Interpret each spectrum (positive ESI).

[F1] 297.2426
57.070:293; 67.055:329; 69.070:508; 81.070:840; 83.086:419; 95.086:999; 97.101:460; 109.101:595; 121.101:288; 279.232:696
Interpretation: A weak lead: FA 18:1;O2, C18H34O4, [M+H-H2O]+. (p = 0.54). Retention 4.7 min.
Assigned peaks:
  279.232 C18H31O2+ (loss of H2O)
  121.101 C9H13+
  109.101 C8H13+
  97.101 C7H13+
  95.086 C7H11+
  83.086 C6H11+
  81.070 C6H9+
  69.070 C5H9+
  67.055 C5H7+
  57.070 C4H9+

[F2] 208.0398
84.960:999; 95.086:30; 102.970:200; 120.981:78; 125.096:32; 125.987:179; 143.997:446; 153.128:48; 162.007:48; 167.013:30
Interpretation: Reads as calcium adduct ion (CaC7H10N3O2+). (p = 0.80). Retention 4.7 min.

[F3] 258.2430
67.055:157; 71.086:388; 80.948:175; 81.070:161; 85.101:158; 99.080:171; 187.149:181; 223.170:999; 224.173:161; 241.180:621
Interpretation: Likely formula C15H28O2 ([M+NH4]+, ion C15H32NO2+). (p = 0.75). Retention 4.7 min.
Assigned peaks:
  99.080 C6H11O+
  85.101 C6H13+
  81.070 C6H9+
  71.086 C5H11+
  67.055 C5H7+

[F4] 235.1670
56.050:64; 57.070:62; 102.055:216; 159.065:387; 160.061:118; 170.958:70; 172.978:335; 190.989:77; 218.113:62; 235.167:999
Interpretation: Ion formula C13H24NaO2+; adduct and structure open. Another ion of the same compound would help confirm this. Retention 4.7 min.

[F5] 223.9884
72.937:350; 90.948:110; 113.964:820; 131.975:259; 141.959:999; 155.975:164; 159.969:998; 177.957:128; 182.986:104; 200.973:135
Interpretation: Reads as inorganic or metal-containing ion. (p = 0.80). Retention 4.7 min.

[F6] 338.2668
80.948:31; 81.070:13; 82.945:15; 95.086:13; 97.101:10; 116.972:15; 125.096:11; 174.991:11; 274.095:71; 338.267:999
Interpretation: Ion formula C18H37NNaO3+; adduct and structure open. Another ion of the same compound would help confirm this. Retention 4.7 min.

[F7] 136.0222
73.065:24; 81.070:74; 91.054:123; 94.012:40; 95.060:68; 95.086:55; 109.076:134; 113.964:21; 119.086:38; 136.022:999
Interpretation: Mass differences fit C2H2O to 94.012. Retention 4.7 min.

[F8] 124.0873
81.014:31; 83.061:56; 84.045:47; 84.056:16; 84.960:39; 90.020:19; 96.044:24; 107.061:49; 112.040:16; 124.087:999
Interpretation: Ion formula C6H10N3+; adduct and structure open. Retention 4.7 min.

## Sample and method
Organism: Mus musculus
Instrument: Q Exactive
Time: 10 weeks
Material: blood plasma
Project: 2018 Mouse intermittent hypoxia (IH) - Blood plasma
